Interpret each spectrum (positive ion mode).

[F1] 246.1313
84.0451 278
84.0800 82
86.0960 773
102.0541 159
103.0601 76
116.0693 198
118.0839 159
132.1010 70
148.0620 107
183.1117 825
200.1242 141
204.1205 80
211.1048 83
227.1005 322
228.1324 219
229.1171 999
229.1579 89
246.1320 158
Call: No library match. No confident formula. By mass alone: 102.0541 C4H8NO2+, 86.0960 C5H12N+, 84.0800 C5H10N+. Possible markers: 86.0960 (leucine or isoleucine immonium). Elutes at 0.6 min.

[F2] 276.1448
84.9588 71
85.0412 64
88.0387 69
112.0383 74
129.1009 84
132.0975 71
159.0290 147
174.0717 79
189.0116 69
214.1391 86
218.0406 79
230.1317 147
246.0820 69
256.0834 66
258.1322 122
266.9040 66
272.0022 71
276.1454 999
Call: Composition C12H22NO6+; not identified further. A better scan would help confirm this. Elutes at 0.7 min.

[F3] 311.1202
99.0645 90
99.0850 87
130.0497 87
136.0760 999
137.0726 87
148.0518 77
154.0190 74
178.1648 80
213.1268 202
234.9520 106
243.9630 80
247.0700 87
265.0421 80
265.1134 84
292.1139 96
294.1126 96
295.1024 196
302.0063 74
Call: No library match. No confident formula. By mass alone: 136.0760 C8H10NO+, 130.0497 C5H8NO3+. Possible markers: 136.0760 (tyrosine immonium). Elutes at 0.9 min.

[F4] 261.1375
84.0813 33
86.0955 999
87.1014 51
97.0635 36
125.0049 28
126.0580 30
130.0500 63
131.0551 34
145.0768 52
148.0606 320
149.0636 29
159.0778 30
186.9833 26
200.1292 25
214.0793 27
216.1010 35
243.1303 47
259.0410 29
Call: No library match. No confident formula. By mass alone: 86.0955 C5H12N+. Possible markers: 86.0955 (leucine or isoleucine immonium). Elutes at 1.0 min.

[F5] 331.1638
118.0625 22
120.0810 594 C8H10N+
138.9251 25
148.0743 24
149.0598 23
166.0860 999 C9H12NO2+
167.0881 106
168.1017 30
185.1295 27
201.1189 20
227.2144 34
228.9948 21
239.0076 26
266.1103 22
267.2695 22
283.0086 24
286.0458 20
307.1843 20
Call: Tentatively Phenylalanine, NC(Cc1ccccc1)C(=O)O (C9H11NO2, [2M+H]+). Another ion of the same compound would help confirm this. (p = 0.69). Elutes at 1.2 min.

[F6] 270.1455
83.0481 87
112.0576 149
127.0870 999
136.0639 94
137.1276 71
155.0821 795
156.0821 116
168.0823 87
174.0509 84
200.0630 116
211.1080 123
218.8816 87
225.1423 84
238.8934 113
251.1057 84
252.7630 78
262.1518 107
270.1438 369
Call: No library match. Ranked ion formulas (unconfirmed): C12H20N3O4+, score 0.32. By mass alone: 127.0870 C6H11N2O+. Elutes at 1.2 min.

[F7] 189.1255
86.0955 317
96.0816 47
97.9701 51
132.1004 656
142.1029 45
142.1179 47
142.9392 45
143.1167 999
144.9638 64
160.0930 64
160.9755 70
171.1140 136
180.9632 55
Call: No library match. No confident formula. Neutral losses: H2O to 171.1140. Elutes at 1.6 min.

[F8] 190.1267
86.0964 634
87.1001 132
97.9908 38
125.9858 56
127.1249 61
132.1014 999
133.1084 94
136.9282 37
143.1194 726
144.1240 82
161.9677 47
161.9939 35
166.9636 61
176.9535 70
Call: Ion C8H17N2O3+, likely [M+H]+ of C8H16N2O3; structure open. Class: Carboxylic acids and derivatives. What was isolated is the M+1 isotope of that ion. (p = 0.91). Elutes at 1.8 min.

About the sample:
Source: Homo sapiens
Acquired on: maXis impact HD
Study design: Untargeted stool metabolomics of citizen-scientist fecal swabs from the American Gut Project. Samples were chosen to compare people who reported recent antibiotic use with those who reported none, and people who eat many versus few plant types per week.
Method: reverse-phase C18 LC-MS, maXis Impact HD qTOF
Material: stool (fecal swab)
Extract: 90% ethanol-water
Title: American Gut Phase 1 - Metabolomics
MassIVE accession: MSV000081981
